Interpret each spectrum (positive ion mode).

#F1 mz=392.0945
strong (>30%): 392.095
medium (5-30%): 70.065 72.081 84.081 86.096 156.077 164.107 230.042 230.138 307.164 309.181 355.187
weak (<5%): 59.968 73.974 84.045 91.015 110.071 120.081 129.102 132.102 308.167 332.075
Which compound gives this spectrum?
Tentative composition C16H19NNaO9+. Another ion of the same compound would help confirm this. Retention time: 60 s.
Assigned peaks: 392.095 precursor; 332.075 C14H15NNaO7+; 230.042 C10H9NNaO4+; 164.107 C10H14NO+; 156.077 C9H11NNa+; 132.102 C6H14NO2+; 120.081 C8H10N+; 91.015 C4H4NaO+; 86.096 C5H12N+; 84.081 C5H10N+; 84.045 C4H6NO+; 72.081 C4H10N+; 70.065 C4H8N+

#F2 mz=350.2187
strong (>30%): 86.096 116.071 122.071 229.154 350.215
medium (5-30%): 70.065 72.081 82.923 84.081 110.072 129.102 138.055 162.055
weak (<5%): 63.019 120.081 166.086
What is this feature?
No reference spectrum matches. Formula candidates: C17H28N5O3+ (96% of fragment height). If right, neutral C17H27N5O3, [M+H]+. If C17H28N5O3+: fragments: 229.154 C11H21N2O3+, 166.086 C9H12NO2+, 162.055 C9H8NO2+, 138.055 C7H8NO2+, 129.102 C6H13N2O+, 122.071 C6H8N3+, 120.081 C8H10N+, 116.071 C5H10NO2+, 110.072 C5H8N3+, 86.096 C5H12N+, 84.081 C5H10N+, 72.081 C4H10N+, 70.065 C4H8N+. Retention time: 60 s.

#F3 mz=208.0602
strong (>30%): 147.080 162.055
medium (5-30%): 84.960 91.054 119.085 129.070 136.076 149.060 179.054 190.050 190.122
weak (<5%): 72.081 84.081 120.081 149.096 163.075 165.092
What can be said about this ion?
Ion C10H10NO4+, likely [M+H]+ of C10H9NO4; structure open. Retention time: 61 s.
Assigned peaks: 190.050 C10H8NO3+; 162.055 C9H8NO2+; 149.060 C9H9O2+; 136.076 C8H10NO+; 120.081 C8H10N+; 91.054 C7H7+

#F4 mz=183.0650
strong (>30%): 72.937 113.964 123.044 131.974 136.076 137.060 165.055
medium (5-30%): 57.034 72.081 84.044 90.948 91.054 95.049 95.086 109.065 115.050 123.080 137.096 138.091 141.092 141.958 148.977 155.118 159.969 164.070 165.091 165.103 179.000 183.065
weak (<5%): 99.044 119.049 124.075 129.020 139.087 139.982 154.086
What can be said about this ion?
Ion C9H11O4+, likely [M+H]+ of C9H10O4; structure open. Retention time: 62 s.

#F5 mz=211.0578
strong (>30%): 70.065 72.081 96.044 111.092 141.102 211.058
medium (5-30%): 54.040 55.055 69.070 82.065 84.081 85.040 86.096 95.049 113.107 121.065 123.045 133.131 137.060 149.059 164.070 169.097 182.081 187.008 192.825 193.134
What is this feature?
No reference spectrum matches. No confident formula. Fragments with one fitting formula: 95.049 C6H7O+, 85.040 C3H5N2O+, 69.070 C5H9+, 55.055 C4H7+. Retention time: 62 s.

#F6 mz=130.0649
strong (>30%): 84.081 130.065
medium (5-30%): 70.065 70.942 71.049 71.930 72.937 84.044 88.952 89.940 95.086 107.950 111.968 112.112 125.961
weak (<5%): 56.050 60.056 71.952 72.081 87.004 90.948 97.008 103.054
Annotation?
Tentative composition C9H8N+. This scan alone may not settle the call. Much of the strong signal is not assigned to this ion. Retention time: 63 s.

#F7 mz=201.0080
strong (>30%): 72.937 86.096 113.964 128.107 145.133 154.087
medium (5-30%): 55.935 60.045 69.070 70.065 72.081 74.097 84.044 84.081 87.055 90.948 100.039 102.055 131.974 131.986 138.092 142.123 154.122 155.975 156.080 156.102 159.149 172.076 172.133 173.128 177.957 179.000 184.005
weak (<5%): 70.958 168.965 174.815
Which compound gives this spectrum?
Probably not a sample metabolite as such: iron adduct ion, FeC6H11NO3+. This scan alone may not settle the call. Retention time: 63 s.

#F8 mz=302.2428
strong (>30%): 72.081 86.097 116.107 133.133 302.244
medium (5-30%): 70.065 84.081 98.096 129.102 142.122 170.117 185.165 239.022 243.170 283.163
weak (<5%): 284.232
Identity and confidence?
Ion C15H32N3O3+, likely [M+H]+ of C15H31N3O3; structure open. Likely class: Carboxylic acids and derivatives. Retention time: 63 s.
Assigned peaks: 302.244 precursor; 243.170 C12H23N2O3+; 185.165 C10H21N2O+; 170.117 C9H16NO2+; 142.122 C8H16NO+; 133.133 C6H17N2O+; 129.102 C6H13N2O+; 116.107 C6H14NO+; 98.096 C6H12N+; 86.097 C5H12N+; 84.081 C5H10N+; 72.081 C4H10N+; 70.065 C4H8N+

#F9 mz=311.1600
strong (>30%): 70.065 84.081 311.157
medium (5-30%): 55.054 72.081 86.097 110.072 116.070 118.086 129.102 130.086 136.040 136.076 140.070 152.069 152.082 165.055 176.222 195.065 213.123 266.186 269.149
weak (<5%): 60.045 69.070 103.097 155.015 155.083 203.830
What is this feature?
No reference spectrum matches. Formula candidates: C15H23N2O5+ (80% of fragment height). Fragments with one fitting formula: 152.082 C7H10N3O+, 140.070 C7H10NO2+, 136.076 C8H10NO+, 130.086 C6H12NO2+, 129.102 C6H13N2O+, 118.086 C5H12NO2+, 116.070 C5H10NO2+, 110.072 C5H8N3+, 103.097 C3H11N4+, 86.097 C5H12N+, 84.081 C5H10N+, 72.081 C4H10N+, 70.065 C4H8N+, 69.070 C5H9+, 60.045 C2H6NO+, 55.054 C4H7+. Retention time: 64 s.

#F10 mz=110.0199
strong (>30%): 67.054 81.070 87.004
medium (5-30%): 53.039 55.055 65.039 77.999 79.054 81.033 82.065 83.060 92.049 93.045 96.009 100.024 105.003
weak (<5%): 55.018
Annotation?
Probably not a sample metabolite as such: magnesium adduct ion, MgC2H4N3O+. This scan alone may not settle the call. Retention time: 64 s.

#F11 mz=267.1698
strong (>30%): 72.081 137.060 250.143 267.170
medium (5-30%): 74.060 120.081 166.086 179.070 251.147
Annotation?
[M+H]+ of C14H22N2O3, probably COc1cc(CCC(=O)NCCCCN)ccc1O. Likely class: Phenols. Retention time: 64 s.
Candidates for C14H22N2O3 [M+H]+, with the chance of each: COc1cc(CCC(=O)NCCCCN)ccc1O, p=0.76; something else, p=0.24
Assigned peaks: 267.170 precursor; 250.143 C14H20NO3+; 179.070 C10H11O3+ (*C(=O)CCc1ccc(O)c(OC)c1); 166.086 C9H12NO2+; 137.060 C8H9O2+ (*Cc1ccc(O)c(OC)c1); 120.081 C8H10N+; 74.060 C3H8NO+; 72.081 C4H10N+ (*CCCCN)

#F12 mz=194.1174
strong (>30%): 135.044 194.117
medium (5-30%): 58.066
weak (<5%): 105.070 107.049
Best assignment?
[M]+ of C11H16NO2; a weak lead is (4-carboxyphenyl)methyl-trimethylazanium, C[N+](C)(C)Cc1ccc(C(=O)O)cc1 or something close to it. Retention time: 65 s.
Candidates for C11H16NO2 [M]+, with the chance of each: (4-carboxyphenyl)methyl-trimethylazanium, C[N+](C)(C)Cc1ccc(C(=O)O)cc1, p=0.35; (3-carboxyphenyl)methyl-trimethylazanium, C[N+](C)(C)Cc1cccc(C(=O)O)c1, p=0.06; something else, p=0.59
Assigned peaks: 194.117 precursor; 135.044 C8H7O2+; 107.049 C7H7O+; 105.070 C8H9+; 58.066 C3H8N+

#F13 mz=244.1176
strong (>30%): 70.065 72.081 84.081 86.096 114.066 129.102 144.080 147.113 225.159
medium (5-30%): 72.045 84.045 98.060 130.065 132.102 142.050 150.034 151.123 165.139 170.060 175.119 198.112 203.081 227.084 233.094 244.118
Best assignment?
Tentative composition C11H18NO5+. Another ion of the same compound would help confirm this. Retention time: 66 s.
Assigned peaks: 244.118 precursor; 198.112 C10H16NO3+; 144.080 C10H10N+; 142.050 C6H8NO3+; 132.102 C6H14NO2+; 130.065 C9H8N+; 98.060 C5H8NO+; 86.096 C5H12N+; 84.081 C5H10N+; 84.045 C4H6NO+; 72.081 C4H10N+; 72.045 C3H6NO+; 70.065 C4H8N+

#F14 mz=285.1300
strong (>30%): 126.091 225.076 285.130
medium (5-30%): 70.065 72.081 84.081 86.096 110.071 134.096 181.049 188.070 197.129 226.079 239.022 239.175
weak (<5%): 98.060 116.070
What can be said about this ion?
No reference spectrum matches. No confident formula. Fragments with one fitting formula: 110.071 C5H8N3+, 84.081 C5H10N+, 72.081 C4H10N+, 70.065 C4H8N+. Retention time: 66 s.

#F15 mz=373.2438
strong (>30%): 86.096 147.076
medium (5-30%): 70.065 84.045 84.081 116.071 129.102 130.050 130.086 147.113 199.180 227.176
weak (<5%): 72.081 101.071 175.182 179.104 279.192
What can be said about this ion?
[M+H]+ of C17H32N4O5; a weak lead is Ile-Ile-Gln, CCC(C)C(N)C(=O)NC(C(=O)NC(CCC(N)=O)C(=O)O)C(C)CC or something close to it. Retention time: 67 s.
Candidates for C17H32N4O5 [M+H]+, with the chance of each: Ile-Ile-Gln, CCC(C)C(N)C(=O)NC(C(=O)NC(CCC(N)=O)C(=O)O)C(C)CC, p=0.17; Ile-Leu-Gln, CCC(C)C(N)C(=O)NC(CC(C)C)C(=O)NC(CCC(N)=O)C(=O)O, p=0.05; Leu-Ile-Gln, CCC(C)C(NC(=O)C(N)CC(C)C)C(=O)NC(CCC(N)=O)C(=O)O, p=0.04; Leu-Leu-Gln, CC(C)CC(N)C(=O)NC(CC(C)C)C(=O)NC(CCC(N)=O)C(=O)O, p=0.04; something else, p=0.70
Assigned peaks: 279.192 C12H27N2O5+; 227.176 C12H23N2O2+; 199.180 C11H23N2O+; 147.113 C6H15N2O2+; 147.076 C5H11N2O3+; 130.086 C6H12NO2+; 130.050 C5H8NO3+; 129.102 C6H13N2O+; 116.071 C5H10NO2+; 101.071 C4H9N2O+; 86.096 C5H12N+; 84.081 C5H10N+; 84.045 C4H6NO+; 72.081 C4H10N+; 70.065 C4H8N+

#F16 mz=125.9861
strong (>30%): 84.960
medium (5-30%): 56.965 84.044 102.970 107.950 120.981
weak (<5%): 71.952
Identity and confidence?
Probably not a sample metabolite as such: calcium adduct ion, CaC3H4NO2+. Retention time: 68 s.

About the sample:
Source: Homo sapiens
Acquired on: Q Exactive
Preparation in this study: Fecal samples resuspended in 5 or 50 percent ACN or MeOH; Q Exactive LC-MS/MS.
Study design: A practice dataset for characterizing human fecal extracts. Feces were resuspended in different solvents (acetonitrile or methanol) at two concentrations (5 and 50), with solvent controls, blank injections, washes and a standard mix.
Sample: material: feces; extract: 50% acetonitrile
Title: Fecal characterization test dataset
Keywords: feces
MassIVE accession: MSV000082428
